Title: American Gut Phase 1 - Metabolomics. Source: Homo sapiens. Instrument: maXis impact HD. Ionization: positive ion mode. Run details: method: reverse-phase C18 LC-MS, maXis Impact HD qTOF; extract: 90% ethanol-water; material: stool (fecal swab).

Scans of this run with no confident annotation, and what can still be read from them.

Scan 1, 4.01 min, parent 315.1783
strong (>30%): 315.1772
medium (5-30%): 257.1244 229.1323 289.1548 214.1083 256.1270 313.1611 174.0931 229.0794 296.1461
No confident formula. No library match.

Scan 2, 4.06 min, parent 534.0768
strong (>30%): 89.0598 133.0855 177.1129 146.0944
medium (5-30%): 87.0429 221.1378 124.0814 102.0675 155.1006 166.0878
Small ions: 89.0598 C4H9O2+, 87.0429 C4H7O2+. No confident formula. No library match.

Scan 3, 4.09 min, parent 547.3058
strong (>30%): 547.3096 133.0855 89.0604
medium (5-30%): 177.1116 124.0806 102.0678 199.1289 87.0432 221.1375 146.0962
Small ions: 146.0962 C10H12N+, 89.0604 C4H9O2+, 87.0432 C4H7O2+. No confident formula. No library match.

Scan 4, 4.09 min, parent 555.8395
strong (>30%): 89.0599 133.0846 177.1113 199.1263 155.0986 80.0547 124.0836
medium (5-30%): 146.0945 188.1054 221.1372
Small ions: 89.0599 C4H9O2+. No confident formula. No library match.

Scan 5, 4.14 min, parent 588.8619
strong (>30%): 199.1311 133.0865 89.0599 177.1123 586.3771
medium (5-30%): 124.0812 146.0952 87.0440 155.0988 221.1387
Small ions: 89.0599 C4H9O2+, 87.0440 C4H7O2+. No confident formula. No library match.

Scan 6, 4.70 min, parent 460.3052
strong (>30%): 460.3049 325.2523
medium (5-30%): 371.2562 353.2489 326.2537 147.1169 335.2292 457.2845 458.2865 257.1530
Composition C27H42NO5+; not identified further.

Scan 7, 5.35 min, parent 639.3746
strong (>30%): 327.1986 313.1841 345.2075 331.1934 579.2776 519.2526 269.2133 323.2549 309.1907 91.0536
Small ions: 91.0536 C7H7+. No confident formula. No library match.

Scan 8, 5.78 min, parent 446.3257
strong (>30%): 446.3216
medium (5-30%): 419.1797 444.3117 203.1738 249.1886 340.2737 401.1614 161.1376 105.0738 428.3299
Tentative composition C27H44NO4+.

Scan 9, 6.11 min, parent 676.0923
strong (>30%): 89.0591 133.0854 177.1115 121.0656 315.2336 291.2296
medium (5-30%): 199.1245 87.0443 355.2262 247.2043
Small ions: 89.0591 C4H9O2+, 87.0443 C4H7O2+. No confident formula. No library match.

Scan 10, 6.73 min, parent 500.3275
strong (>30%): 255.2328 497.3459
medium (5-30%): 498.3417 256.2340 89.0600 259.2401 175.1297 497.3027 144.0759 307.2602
Small ions: 144.0759 C5H10N3O2+, 89.0600 C4H9O2+. No confident formula. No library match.

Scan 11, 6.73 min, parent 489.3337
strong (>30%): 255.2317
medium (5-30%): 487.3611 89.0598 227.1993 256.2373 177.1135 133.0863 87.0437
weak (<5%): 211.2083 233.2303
Small ions: 89.0598 C4H9O2+, 87.0437 C4H7O2+. No confident formula. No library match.

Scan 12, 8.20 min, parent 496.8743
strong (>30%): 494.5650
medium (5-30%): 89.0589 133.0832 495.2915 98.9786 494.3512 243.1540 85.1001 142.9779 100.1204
Small ions: 89.0589 C4H9O2+, 85.1001 C6H13+. No confident formula. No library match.

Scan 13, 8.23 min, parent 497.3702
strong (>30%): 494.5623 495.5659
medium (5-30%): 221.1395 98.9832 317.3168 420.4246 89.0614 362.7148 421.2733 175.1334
No confident formula. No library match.

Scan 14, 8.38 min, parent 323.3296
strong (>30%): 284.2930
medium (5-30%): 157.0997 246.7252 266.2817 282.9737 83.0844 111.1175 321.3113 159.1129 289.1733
Small ions: 111.1175 C8H15+, 83.0844 C6H11+. No confident formula. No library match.

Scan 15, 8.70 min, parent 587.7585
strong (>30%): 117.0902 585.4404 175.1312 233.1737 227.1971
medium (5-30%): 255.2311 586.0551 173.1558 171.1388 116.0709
Small ions: 116.0709 C5H10NO2+. No confident formula. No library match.

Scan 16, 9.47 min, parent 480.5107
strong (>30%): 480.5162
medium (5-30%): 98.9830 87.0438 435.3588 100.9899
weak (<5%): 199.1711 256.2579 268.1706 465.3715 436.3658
Tentative composition C32H66NO+. A better scan would help confirm this.
